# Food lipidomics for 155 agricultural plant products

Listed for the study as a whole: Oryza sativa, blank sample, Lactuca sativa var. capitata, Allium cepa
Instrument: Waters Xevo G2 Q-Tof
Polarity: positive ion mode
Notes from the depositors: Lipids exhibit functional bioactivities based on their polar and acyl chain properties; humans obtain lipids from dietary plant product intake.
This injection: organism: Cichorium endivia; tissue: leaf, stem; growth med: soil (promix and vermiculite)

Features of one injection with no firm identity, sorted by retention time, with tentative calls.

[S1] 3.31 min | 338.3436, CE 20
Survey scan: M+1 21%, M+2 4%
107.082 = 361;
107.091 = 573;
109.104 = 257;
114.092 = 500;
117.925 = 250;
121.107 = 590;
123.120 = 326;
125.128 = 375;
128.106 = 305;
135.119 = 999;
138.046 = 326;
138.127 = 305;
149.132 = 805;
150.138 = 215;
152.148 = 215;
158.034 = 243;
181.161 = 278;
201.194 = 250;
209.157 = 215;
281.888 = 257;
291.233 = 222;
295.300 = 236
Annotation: Ion formula C22H44NO+; adduct and structure open. A better scan would help confirm this. Much of the strong signal is not assigned to this ion.

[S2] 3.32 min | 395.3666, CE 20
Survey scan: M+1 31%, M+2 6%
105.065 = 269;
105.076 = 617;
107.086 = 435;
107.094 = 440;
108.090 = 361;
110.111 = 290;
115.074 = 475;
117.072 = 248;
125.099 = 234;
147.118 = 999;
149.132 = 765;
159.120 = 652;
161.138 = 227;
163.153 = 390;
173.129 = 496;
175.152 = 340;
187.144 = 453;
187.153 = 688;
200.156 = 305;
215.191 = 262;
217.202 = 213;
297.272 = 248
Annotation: Ion formula C29H47+; adduct and structure open. A better scan would help confirm this. Much of the strong signal is not assigned to this ion.

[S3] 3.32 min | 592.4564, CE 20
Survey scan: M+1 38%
117.067 = 372;
135.120 = 319;
139.145 = 486;
139.153 = 365;
147.117 = 309 <C11H15+>;
149.139 = 188;
163.150 = 315;
175.150 = 999 <C13H19+>;
180.092 = 203;
187.148 = 255 <C14H19+>;
189.162 = 244 <C14H21+>;
201.173 = 165;
255.208 = 834 <C19H27+>;
255.221 = 436;
256.220 = 143;
257.228 = 240 <C19H29+>;
259.247 = 252;
395.036 = 233;
395.352 = 768 <C25H47O3+>;
395.375 = 642;
397.376 = 240;
397.396 = 146
Annotation: Ion formula probably C35H62NO6+. Class: Steroids and steroid derivatives.

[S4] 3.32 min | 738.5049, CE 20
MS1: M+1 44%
121.109 = 33;
149.130 = 44;
185.151 = 43;
263.239 = 32;
263.249 = 24;
299.311 = 25;
304.265 = 999 <C20H34NO+>;
305.266 = 237;
306.278 = 822 <C20H36NO+>;
307.268 = 117;
307.284 = 182;
335.255 = 290 <C21H35O3+>;
335.269 = 92 <C18H40O3P+>;
336.251 = 61;
337.271 = 555 <C21H37O3+>;
337.286 = 189;
338.276 = 470;
339.281 = 28;
339.336 = 105;
372.968 = 31;
569.463 = 41;
627.493 = 26
Annotation: [M+H]+ of C41H72NO8P; a weak lead is LNAPE 36:5|LNAPE 18:2/N-18:3, CCC=CCC=CCC=CCCCCCCCC(=O)NCCOP(=O)(O)OCC(O)COC(=O)CCCCCCCC=CCC=CCCCCC or something close to it.
Structure candidates for C41H72NO8P [M+H]+, most likely first: LNAPE 36:5|LNAPE 18:2/N-18:3, CCC=CCC=CCC=CCCCCCCCC(=O)NCCOP(=O)(O)OCC(O)COC(=O)CCCCCCCC=CCC=CCCCCC: 0.52 | none of these: 0.48

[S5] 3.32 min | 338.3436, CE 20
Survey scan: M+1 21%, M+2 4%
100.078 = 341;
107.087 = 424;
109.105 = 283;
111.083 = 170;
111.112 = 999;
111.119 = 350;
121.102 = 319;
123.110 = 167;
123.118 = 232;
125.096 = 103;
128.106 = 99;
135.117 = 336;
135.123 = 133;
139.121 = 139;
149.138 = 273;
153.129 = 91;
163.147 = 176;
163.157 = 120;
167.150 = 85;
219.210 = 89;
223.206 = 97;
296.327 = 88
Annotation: Ion formula probably C22H44NO+. Much of the strong signal is not assigned to this ion.

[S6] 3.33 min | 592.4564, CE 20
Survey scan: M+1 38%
110.108 = 170;
115.038 = 162 <C5H7O3+>;
121.102 = 247 <C9H13+>;
123.118 = 255 <C9H15+>;
135.113 = 179;
147.115 = 179 <C11H15+>;
150.124 = 999;
159.124 = 204;
161.132 = 183 <C12H17+>;
177.170 = 191;
180.095 = 162;
189.158 = 200;
201.169 = 191;
203.188 = 187;
215.181 = 214 <C16H23+>;
217.194 = 187 <C16H25+>;
231.221 = 280;
255.120 = 221 <C20H15+>;
255.205 = 602;
255.219 = 597;
395.368 = 582 <C29H47+>;
398.385 = 468
Annotation: Ion formula probably C35H62NO6+.

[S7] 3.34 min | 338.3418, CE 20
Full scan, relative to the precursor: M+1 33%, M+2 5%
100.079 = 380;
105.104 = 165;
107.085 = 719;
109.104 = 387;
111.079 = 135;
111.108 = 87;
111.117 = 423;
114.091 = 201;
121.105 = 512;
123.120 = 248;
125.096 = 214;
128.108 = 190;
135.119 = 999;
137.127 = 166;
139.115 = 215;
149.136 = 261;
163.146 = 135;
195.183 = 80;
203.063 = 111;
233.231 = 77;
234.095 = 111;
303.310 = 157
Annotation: Ion formula C22H44NO+; adduct and structure open. Much of the strong signal is not assigned to this ion.

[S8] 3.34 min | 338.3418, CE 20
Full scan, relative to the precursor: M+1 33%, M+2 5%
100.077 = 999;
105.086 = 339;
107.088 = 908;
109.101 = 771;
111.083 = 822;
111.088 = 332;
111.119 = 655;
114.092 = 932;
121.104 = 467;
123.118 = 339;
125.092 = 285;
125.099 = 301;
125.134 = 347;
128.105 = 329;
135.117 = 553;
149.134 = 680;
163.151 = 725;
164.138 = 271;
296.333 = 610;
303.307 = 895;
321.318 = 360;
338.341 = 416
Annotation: A weak lead: FA 22:1 amide, C22H43NO, [M+H]+.

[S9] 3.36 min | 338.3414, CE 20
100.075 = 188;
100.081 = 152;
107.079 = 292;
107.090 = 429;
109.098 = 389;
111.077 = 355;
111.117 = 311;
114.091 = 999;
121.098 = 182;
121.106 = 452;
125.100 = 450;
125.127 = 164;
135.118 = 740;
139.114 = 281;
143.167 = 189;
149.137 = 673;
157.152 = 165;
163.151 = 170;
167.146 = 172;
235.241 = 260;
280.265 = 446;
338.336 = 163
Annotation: Ion formula C22H44NO+; adduct and structure open. Much of the strong signal is not assigned to this ion.

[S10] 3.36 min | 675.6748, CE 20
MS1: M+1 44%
111.080 = 50 <C7H11O+>;
111.118 = 34;
113.094 = 32;
122.117 = 33;
126.104 = 25;
137.129 = 27;
139.108 = 62;
170.149 = 27;
170.158 = 26;
181.103 = 27;
195.174 = 37;
209.162 = 26;
233.239 = 28;
234.230 = 37;
261.256 = 25;
321.239 = 46;
321.311 = 150;
321.836 = 26;
338.339 = 999 <C22H44NO+>;
339.334 = 87 <C21H43N2O+>;
340.352 = 132;
615.394 = 42
Annotation: Ion formula C44H87N2O2+; adduct and structure open. A better scan would help confirm this.

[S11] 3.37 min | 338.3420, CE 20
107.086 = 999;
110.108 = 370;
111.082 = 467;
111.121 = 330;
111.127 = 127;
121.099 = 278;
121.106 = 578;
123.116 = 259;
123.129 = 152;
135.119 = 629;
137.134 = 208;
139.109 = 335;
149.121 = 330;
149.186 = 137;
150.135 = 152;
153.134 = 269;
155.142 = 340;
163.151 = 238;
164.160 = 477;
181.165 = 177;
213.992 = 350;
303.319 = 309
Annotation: Ion formula C22H44NO+; adduct and structure open. A better scan would help confirm this. Much of the strong signal is not assigned to this ion.

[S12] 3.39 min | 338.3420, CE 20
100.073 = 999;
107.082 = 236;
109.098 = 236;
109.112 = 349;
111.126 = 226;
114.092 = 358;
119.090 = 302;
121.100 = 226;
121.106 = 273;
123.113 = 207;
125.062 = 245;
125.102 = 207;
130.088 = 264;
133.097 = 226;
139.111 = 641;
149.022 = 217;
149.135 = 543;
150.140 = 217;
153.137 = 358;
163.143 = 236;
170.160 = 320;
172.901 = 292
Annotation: Ion formula C22H44NO+; adduct and structure open. A better scan would help confirm this. Much of the strong signal is not assigned to this ion.

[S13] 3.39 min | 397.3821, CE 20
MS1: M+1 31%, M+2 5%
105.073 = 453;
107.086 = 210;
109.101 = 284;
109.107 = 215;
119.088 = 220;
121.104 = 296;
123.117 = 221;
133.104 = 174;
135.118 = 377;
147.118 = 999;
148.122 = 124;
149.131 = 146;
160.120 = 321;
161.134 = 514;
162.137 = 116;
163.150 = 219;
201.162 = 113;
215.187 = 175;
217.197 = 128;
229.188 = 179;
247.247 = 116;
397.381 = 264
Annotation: Ion formula probably C29H49+. Possibly formed in the source. Much of the strong signal is not assigned to this ion.

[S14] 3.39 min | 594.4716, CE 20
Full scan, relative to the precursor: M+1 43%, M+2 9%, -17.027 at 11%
109.097 = 59;
109.103 = 60 <C8H13+>;
119.088 = 41;
121.105 = 33;
135.118 = 109 <C10H15+>;
147.113 = 88;
147.126 = 66;
149.133 = 53 <C11H17+>;
149.142 = 43;
161.134 = 182 <C12H17+>;
162.138 = 43;
163.143 = 70;
175.147 = 74 <C13H19+>;
189.166 = 55 <C14H21+>;
203.182 = 47 <C15H23+>;
215.184 = 45;
243.210 = 26;
243.221 = 39;
261.260 = 40 <C19H33+>;
397.384 = 999 <C29H49+>;
398.353 = 61;
398.383 = 253
Annotation: [M+NH4]+ of C35H60O6; probably Daucosterol, CCC(CCC(C)C1CCC2C3CC=C4CC(OC5OC(CO)C(O)C(O)C5O)CCC4(C)C3CCC12C)C(C)C or a near isomer. Class: Steroids and steroid derivatives.
Structure candidates for C35H60O6 [M+NH4]+, most likely first: Daucosterol, CCC(CCC(C)C1CCC2C3CC=C4CC(OC5OC(CO)C(O)C(O)C5O)CCC4(C)C3CCC12C)C(C)C: 0.43 | CCC(CCC(C)C1CCC2CC3CC=C4C(OC5OC(CO)C(O)C(O)C5O)CCCC4(C)C3CC21C)C(C)C: 0.07 | CCC(CCC(C)C1CCC2(C)C3CC=C4CC(OC5OC(CO)C(O)C(O)C5O)CCC4C3CCC12C)C(C)C: 0.06 | none of these: 0.44

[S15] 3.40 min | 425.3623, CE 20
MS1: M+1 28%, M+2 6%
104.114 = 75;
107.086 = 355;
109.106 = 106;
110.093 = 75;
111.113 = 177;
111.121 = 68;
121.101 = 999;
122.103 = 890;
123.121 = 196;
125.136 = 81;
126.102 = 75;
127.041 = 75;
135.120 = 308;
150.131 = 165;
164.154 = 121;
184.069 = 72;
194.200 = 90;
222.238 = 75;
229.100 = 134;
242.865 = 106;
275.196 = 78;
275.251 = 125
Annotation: Ion formula probably C26H49O4+. Much of the strong signal is not assigned to this ion.

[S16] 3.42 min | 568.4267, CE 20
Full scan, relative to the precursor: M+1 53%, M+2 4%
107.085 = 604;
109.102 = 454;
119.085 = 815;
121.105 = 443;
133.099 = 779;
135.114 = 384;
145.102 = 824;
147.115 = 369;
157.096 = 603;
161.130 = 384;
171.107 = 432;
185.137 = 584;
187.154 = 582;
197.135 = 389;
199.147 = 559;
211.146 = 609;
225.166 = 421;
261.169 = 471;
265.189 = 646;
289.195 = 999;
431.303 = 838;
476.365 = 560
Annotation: Ion formula probably C40H55O2+. What was isolated is the M+1 isotope of that ion.

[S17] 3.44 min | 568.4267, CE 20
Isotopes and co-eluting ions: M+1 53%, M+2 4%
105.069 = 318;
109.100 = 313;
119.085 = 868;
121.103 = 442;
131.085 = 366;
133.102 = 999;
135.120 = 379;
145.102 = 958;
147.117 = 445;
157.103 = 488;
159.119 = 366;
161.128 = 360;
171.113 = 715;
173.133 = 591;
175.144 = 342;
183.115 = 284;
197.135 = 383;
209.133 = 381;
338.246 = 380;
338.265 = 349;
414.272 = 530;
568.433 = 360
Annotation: Ion formula probably C40H55O2+. What was isolated is the M+1 isotope of that ion.

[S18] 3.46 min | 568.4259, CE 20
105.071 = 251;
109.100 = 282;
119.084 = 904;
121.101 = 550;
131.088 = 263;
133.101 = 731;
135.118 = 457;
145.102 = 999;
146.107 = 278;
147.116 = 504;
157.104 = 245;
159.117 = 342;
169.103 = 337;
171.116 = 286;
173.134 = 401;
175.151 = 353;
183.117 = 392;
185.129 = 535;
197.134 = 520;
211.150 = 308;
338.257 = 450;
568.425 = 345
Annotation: Ion formula probably C40H55O2+. What was isolated is the M+1 isotope of that ion.

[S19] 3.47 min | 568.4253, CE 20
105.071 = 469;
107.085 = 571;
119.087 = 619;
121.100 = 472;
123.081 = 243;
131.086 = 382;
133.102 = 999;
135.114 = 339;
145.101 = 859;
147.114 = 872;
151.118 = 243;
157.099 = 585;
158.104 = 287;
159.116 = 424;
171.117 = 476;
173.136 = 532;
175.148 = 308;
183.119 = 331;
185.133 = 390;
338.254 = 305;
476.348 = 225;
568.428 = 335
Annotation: Ion formula probably C40H55O2+. What was isolated is the M+1 isotope of that ion.

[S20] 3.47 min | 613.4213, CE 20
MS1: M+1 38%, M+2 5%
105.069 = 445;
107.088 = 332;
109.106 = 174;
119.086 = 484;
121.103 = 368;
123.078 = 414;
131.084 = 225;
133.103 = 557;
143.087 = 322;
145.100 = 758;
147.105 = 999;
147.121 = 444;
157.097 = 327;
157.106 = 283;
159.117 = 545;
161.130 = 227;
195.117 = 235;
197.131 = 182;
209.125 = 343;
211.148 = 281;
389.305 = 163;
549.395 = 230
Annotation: Ion formula probably C41H57O4+. A better scan would help confirm this. Much of the strong signal is not assigned to this ion.

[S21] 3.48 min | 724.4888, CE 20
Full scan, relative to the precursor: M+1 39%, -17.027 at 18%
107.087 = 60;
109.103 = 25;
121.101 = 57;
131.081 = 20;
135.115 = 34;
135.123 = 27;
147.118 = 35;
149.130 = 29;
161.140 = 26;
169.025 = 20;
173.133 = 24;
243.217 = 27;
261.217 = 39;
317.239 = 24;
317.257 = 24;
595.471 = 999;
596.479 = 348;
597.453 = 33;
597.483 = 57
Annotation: Ion formula C40H71NO8P+; adduct and structure open.

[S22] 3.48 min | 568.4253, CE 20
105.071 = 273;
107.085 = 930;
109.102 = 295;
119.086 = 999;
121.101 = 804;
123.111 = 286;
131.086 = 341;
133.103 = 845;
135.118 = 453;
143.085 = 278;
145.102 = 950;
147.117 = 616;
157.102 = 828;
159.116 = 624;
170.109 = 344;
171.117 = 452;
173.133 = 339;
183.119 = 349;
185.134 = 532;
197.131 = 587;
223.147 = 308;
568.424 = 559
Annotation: Ion formula probably C40H55O2+. What was isolated is the M+1 isotope of that ion.
